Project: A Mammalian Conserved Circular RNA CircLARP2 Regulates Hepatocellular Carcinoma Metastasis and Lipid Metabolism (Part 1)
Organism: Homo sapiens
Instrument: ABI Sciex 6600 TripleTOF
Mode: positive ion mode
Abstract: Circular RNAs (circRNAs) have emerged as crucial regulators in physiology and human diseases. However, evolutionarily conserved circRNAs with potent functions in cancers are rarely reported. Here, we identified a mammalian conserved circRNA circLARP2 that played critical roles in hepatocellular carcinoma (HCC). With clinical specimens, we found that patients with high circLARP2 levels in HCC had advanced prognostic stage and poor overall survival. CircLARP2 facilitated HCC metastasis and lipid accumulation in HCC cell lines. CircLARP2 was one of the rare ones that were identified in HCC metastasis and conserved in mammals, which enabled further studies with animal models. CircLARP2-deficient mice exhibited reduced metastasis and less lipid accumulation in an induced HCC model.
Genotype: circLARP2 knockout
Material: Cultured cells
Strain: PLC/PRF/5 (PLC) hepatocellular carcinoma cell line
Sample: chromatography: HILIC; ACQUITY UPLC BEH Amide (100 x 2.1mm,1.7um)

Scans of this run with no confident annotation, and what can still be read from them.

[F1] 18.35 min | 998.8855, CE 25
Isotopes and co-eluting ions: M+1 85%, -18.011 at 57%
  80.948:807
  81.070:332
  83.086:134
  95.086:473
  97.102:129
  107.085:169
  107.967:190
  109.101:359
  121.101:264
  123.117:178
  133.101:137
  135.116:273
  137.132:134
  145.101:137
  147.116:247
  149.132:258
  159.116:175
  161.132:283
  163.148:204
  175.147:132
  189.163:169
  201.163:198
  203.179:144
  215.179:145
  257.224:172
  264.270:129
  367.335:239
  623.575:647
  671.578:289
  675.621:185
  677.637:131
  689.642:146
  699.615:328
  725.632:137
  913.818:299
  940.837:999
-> Small ions: 163.148 C12H19+, 161.132 C12H17+, 149.132 C11H17+, 135.116 C10H15+, 121.101 C9H13+, 109.101 C8H13+, 95.086 C7H11+, 81.070 C6H9+.

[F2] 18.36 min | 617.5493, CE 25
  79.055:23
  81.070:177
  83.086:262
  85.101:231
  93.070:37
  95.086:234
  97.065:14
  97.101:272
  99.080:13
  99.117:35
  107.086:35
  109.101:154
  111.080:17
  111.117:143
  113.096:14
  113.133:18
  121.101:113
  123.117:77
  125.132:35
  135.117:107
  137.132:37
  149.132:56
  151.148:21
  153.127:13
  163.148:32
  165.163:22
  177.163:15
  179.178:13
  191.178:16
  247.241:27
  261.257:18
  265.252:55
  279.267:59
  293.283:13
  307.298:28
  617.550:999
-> Tentative composition C40H73O4+. The spectrum may be mixed.

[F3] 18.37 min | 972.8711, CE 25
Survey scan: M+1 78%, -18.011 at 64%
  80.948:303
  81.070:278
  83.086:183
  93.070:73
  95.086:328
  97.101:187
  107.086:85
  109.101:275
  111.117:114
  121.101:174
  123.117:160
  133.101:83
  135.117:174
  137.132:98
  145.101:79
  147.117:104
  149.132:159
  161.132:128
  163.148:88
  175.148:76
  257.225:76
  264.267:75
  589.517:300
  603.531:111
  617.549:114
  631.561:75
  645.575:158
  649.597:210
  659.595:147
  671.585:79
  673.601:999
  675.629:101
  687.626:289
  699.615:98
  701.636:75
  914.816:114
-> Small ions: 135.117 C10H15+, 123.117 C9H15+, 121.101 C9H13+, 109.101 C8H13+, 97.101 C7H13+, 95.086 C7H11+, 83.086 C6H11+, 81.070 C6H9+.

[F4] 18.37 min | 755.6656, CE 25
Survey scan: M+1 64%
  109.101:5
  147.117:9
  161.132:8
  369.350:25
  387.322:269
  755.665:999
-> Tentatively the lipid CE 24:2 (C51H88O2, [M+Na]+). Confidence 0.79.

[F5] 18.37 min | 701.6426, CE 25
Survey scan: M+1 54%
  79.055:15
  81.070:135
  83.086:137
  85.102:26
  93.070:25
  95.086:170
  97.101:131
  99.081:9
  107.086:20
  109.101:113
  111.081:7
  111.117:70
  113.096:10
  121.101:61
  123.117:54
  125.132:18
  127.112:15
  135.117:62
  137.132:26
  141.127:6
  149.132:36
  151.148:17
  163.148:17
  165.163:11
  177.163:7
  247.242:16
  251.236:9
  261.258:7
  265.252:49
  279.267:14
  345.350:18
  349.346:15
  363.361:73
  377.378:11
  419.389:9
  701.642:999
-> Tentative composition C46H85O4+. Confidence 0.86.

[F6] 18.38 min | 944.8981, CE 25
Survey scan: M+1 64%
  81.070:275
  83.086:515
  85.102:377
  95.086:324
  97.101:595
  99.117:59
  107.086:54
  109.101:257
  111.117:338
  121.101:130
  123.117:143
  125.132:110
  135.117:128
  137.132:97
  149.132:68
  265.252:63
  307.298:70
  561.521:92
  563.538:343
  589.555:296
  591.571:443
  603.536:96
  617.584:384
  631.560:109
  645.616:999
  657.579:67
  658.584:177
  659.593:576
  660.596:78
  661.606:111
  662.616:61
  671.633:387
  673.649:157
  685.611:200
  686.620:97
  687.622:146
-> Tentative composition C61H118NO5+.

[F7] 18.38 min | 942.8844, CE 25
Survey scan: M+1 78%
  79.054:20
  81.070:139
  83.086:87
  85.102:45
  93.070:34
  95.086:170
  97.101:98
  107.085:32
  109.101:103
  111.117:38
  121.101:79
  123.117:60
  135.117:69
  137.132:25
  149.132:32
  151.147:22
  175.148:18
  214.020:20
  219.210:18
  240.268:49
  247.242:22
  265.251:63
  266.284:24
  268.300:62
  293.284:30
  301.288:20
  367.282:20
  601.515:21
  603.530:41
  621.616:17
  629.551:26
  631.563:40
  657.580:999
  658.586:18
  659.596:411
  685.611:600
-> Ion C61H116NO5+, likely [M+NH4]+ of C61H112O5; structure open. A better scan would help confirm this. Confidence 0.82.

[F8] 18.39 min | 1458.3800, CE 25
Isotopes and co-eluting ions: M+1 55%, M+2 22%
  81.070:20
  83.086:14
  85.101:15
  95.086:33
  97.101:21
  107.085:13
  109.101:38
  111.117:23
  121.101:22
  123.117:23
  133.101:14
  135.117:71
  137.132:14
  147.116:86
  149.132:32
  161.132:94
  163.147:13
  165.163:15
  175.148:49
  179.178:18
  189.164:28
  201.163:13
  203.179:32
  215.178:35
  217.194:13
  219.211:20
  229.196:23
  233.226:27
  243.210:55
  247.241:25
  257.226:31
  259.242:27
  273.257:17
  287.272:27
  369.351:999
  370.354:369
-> Small ions: 161.132 C12H17+, 147.116 C11H15+, 135.117 C10H15+.
